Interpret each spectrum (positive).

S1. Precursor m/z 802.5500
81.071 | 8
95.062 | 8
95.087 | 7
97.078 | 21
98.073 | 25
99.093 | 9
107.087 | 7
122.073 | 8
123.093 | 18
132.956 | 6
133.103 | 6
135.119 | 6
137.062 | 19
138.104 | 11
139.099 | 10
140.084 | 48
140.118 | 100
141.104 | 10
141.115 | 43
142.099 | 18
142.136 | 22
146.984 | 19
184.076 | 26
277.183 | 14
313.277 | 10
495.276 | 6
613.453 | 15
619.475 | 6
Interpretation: By mass alone: 140.118 C7H14N3+. Formula: undetermined. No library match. tR 359 s.

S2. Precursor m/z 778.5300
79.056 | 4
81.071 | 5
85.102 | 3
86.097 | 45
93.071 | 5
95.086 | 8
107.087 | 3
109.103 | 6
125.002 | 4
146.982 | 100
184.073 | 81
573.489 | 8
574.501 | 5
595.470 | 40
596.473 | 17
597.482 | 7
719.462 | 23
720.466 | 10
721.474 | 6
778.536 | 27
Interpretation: By mass alone: 95.086 C7H11+, 86.097 C5H12N+. Formula: undetermined. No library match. tR 458 s.

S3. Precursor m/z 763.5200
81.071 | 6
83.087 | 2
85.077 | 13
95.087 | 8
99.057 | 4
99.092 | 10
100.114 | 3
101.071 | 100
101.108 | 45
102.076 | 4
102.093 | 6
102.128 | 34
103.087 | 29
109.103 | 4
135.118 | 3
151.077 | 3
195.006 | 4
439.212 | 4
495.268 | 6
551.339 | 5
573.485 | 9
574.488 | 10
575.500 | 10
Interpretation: Ion formula probably C40H75O13+. This ion alone may not settle the call. Much of the strong signal is not assigned to this ion. tR 359 s.

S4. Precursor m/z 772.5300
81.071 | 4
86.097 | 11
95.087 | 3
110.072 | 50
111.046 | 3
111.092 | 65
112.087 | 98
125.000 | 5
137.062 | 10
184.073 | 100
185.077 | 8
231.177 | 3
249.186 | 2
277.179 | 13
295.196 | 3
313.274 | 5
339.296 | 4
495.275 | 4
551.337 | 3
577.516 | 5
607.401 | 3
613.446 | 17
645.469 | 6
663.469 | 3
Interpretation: By mass alone: 112.087 C5H10N3+, 111.092 C6H11N2+, 110.072 C5H8N3+, 86.097 C5H12N+. Formula: undetermined. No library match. tR 364 s.

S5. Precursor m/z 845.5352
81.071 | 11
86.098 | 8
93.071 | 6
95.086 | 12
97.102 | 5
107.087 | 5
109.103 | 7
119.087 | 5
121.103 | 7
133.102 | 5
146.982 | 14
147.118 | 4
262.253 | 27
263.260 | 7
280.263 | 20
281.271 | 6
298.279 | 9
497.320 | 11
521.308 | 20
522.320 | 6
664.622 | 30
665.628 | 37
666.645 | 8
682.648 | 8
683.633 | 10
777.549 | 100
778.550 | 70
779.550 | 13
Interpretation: By mass alone: 95.086 C7H11+, 81.071 C6H9+. Formula: undetermined. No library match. tR 437 s.

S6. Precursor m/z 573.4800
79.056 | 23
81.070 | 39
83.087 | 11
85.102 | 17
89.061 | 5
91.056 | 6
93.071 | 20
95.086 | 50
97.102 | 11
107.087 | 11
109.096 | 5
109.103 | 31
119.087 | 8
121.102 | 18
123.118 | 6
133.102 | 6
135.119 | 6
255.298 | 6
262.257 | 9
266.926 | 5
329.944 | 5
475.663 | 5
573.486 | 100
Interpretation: By mass alone: 95.086 C7H11+, 81.070 C6H9+. Formula: undetermined. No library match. tR 456 s.

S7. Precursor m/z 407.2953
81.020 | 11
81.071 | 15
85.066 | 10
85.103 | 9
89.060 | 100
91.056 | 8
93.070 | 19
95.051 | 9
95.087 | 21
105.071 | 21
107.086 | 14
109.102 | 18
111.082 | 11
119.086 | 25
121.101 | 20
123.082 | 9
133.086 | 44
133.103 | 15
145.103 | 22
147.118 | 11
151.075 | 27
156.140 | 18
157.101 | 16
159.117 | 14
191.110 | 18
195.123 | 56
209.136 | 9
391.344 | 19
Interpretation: Ion formula probably C28H39O2+. This scan alone may not settle the call. tR 347 s.
Peak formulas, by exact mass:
81.071: C6H9+
93.070: C7H9+
107.086: C8H11+
109.102: C8H13+
119.086: C9H11+
121.101: C9H13+
151.075: C9H11O2+
157.101: C12H13+
159.117: C12H15+

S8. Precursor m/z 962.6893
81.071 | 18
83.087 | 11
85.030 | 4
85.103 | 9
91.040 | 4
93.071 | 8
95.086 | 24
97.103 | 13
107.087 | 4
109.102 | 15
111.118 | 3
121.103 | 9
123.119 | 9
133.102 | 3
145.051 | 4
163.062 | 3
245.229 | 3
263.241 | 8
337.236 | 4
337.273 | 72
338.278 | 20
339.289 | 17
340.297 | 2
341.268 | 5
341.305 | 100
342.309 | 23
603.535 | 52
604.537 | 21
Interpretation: By mass alone: 109.102 C8H13+, 95.086 C7H11+. Formula: undetermined. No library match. tR 449 s.

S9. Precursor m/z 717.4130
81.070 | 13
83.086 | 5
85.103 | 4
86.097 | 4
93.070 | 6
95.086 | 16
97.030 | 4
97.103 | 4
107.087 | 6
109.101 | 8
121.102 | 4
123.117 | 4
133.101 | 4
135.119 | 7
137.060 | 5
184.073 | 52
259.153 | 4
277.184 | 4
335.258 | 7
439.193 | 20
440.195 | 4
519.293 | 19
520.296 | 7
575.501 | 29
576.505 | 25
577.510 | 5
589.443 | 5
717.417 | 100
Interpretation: By mass alone: 133.101 C10H13+, 123.117 C9H15+, 121.102 C9H13+, 109.101 C8H13+, 95.086 C7H11+, 93.070 C7H9+, 86.097 C5H12N+, 83.086 C6H11+, 81.070 C6H9+. Formula: undetermined. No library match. tR 336 s.

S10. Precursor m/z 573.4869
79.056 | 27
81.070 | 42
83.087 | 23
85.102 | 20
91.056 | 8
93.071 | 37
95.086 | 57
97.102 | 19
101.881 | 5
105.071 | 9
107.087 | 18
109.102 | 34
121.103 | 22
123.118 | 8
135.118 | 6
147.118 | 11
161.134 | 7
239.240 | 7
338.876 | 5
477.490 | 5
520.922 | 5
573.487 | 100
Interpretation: By mass alone: 109.102 C8H13+, 95.086 C7H11+, 81.070 C6H9+. Formula: undetermined. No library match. tR 424 s.

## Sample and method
Sample origin: Zea mays
Mass spectrometer: Q-Exactive
Health: healthy
Method: Q-Exactive LC-MS/MS
Dataset: 3D-Maize I
